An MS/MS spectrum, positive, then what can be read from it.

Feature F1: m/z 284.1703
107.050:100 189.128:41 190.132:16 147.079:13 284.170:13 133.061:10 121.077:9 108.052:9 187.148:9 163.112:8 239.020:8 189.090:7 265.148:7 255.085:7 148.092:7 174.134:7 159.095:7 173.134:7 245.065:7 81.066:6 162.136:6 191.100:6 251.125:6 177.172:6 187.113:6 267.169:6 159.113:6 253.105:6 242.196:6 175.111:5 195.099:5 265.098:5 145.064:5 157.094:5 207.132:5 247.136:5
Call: Best ion formula, uncertain: C19H23O2+. What was isolated is the M+1 isotope of that ion. Estimated probability 0.66. RT = 260 s

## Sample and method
Organism or sample type: Homo sapiens
Mass spectrometer: maXis
Study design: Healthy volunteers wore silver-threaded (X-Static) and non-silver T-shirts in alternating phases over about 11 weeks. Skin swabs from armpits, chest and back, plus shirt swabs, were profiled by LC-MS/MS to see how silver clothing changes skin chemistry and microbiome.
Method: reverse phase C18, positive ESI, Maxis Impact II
Material: skin swab, armpit
Time: Week 4
Clinical group: healthy
Data set: Lululemon clothes study
